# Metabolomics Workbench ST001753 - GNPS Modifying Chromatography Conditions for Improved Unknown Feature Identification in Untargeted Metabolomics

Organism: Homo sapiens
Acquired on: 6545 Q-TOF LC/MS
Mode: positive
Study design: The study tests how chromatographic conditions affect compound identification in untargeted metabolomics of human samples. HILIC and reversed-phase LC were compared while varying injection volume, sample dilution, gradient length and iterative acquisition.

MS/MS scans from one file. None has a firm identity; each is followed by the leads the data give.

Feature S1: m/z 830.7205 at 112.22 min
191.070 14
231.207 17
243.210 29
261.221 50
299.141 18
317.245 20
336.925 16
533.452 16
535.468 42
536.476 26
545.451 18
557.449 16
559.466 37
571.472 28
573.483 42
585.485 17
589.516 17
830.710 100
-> The ion is C52H96NO6+.

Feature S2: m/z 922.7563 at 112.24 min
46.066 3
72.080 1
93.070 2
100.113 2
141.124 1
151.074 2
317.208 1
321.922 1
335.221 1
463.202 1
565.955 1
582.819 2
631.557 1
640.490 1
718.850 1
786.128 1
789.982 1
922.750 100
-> Small ions: 93.070 C7H9+, 72.080 C4H10N+, 46.066 C2H8N+.

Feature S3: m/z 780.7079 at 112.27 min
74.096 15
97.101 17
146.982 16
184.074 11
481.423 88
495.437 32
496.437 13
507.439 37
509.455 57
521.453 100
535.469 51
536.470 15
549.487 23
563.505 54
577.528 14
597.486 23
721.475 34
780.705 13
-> The ion is C48H94NO6+.

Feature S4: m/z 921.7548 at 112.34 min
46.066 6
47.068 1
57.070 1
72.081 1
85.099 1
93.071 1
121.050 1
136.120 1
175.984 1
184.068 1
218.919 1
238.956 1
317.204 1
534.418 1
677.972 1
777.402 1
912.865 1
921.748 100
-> Small ions: 72.081 C4H10N+, 57.070 C4H9+.

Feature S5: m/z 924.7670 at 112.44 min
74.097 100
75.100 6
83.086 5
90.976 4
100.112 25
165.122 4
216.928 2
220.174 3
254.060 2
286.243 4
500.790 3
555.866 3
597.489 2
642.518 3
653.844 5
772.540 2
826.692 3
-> Small ions: 100.112 C6H14N+, 83.086 C6H11+.

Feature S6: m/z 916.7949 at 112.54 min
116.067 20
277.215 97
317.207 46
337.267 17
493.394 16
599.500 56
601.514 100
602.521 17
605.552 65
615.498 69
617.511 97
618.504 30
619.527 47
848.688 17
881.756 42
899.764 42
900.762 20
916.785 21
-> The ion is C57H106NO7+. Likely class: Glycerolipids.
Assigned peaks: m/z 277.215 C18H29O2+; m/z 599.500 C39H67O4+; m/z 615.498 C39H67O5+; m/z 617.511 C39H69O5+; m/z 619.527 C39H71O5+; m/z 881.756 C57H101O6+; m/z 900.762 C56H102NO7+; m/z 916.785 C57H106NO7+ (precursor)

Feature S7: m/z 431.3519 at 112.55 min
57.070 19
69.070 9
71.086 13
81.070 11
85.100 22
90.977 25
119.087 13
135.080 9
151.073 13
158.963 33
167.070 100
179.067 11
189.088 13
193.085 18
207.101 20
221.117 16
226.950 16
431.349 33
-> Best ion formula, uncertain: C28H47O3+.
Assigned peaks: m/z 57.070 C4H9+; m/z 69.070 C5H9+; m/z 71.086 C5H11+; m/z 81.070 C6H9+; m/z 135.080 C9H11O+; m/z 167.070 C9H11O3+; m/z 193.085 C11H13O3+; m/z 207.101 C12H15O3+; m/z 221.117 C13H17O3+; m/z 431.349 C28H47O3+ (precursor)
Ranked candidates for C28H46O3 [M+H]+: CC(=CCC1=C(O)C(C)=C(C)C(=O)C1=O)CCCC(C)CCCC(C)CCCC(C)C (28%); CC1=C(C)C2=C(CCC(C)(CCCC(C)CCCC(C)CCCC(C)C)O2)C(=O)C1=O (16%); COC1=C(CC=C(C)CCCC(C)CCCC(C)CCCC(C)C)C(=O)C(C)=CC1=O (4%); none of these (52%)

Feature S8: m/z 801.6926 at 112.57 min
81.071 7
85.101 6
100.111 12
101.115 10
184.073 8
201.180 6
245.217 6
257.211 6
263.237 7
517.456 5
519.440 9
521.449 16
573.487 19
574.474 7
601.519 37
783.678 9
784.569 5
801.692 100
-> Best ion formula, uncertain: C51H93O6+.

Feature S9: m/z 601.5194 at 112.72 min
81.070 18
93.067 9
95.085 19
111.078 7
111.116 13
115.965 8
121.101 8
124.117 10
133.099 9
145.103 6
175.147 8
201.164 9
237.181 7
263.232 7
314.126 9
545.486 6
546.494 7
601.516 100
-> Best ion formula, uncertain: C39H69O4+.

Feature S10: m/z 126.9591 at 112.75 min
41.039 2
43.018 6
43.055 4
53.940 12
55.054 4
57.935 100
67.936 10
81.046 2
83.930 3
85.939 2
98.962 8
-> Reads as inorganic or metal-containing ion.

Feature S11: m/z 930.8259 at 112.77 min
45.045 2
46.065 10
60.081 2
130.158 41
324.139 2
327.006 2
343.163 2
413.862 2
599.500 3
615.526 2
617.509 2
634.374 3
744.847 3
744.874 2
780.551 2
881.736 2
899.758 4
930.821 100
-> Small ions: 130.158 C8H20N+, 46.065 C2H8N+.

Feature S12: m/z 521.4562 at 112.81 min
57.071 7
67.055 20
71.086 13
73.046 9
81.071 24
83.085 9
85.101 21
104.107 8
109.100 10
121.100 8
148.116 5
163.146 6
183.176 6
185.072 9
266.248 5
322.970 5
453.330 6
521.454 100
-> Small ions: 104.107 C5H14NO+, 85.101 C6H13+, 83.085 C6H11+, 71.086 C5H11+. Possible markers: 104.107 (choline).

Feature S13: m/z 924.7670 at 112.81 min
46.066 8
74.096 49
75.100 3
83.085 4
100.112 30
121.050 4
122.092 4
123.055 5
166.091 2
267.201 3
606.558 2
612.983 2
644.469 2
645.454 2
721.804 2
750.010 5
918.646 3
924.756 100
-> Small ions: 121.050 C5H5N4+, 100.112 C6H14N+, 83.085 C6H11+, 74.096 C4H12N+.

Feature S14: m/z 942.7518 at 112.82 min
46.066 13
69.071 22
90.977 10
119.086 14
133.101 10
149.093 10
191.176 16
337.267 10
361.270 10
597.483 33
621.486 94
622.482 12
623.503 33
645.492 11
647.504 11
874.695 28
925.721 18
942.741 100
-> The ion is C61H100NO6+.

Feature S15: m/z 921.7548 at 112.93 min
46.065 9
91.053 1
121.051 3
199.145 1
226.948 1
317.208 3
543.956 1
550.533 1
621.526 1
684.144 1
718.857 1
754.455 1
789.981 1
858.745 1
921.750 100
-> Small ions: 121.051 C5H5N4+, 91.053 C7H7+, 46.065 C2H8N+.

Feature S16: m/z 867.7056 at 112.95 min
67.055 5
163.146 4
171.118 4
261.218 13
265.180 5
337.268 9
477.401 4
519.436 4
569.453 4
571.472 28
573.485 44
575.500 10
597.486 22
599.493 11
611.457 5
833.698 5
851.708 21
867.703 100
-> Unassigned.

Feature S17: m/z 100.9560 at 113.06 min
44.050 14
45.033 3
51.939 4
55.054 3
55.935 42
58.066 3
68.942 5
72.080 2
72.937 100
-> Reads as inorganic or metal-containing ion.

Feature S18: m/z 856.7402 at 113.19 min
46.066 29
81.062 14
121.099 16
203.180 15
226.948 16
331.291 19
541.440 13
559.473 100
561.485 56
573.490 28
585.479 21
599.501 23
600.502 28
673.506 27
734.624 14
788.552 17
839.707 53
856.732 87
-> Best ion formula, uncertain: C54H98NO6+.
Assigned peaks: m/z 203.180 C15H23+; m/z 559.473 C36H63O4+; m/z 561.485 C36H65O4+; m/z 599.501 C39H67O4+; m/z 839.707 C54H95O6+; m/z 856.732 C54H98NO6+ (precursor)

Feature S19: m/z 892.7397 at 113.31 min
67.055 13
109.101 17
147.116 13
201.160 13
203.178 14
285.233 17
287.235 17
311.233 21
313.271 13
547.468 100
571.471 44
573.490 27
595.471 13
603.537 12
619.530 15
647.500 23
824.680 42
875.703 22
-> The ion is C57H98NO6+.

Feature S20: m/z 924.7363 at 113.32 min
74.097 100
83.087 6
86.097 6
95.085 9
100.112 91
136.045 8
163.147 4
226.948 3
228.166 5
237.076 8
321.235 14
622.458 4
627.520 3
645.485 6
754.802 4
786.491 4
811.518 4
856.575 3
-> Small ions: 100.112 C6H14N+, 95.085 C7H11+, 86.097 C5H12N+, 74.097 C4H12N+.

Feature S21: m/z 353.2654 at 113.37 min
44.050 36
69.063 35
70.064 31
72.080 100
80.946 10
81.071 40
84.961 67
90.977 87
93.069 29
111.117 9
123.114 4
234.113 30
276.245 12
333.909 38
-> Small ions: 111.117 C8H15+, 93.069 C7H9+.

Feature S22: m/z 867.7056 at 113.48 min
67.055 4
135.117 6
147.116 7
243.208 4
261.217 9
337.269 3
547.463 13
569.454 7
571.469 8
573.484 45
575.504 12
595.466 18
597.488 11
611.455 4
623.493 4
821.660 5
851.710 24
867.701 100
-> Small ions: 135.117 C10H15+.

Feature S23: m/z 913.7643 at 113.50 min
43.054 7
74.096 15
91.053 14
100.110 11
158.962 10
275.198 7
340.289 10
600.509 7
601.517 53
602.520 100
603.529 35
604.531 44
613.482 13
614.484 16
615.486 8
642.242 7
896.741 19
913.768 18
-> Small ions: 74.096 C4H12N+, 43.054 C3H7+.

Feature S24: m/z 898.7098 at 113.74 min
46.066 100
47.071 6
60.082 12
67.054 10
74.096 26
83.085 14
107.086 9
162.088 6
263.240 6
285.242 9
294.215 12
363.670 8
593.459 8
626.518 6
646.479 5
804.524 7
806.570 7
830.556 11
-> Small ions: 83.085 C6H11+, 74.096 C4H12N+, 67.054 C5H7+.

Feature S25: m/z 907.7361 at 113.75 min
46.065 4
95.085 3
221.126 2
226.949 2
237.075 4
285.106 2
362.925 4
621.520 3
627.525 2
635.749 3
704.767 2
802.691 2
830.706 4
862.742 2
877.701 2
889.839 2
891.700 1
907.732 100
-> Small ions: 95.085 C7H11+, 46.065 C2H8N+.
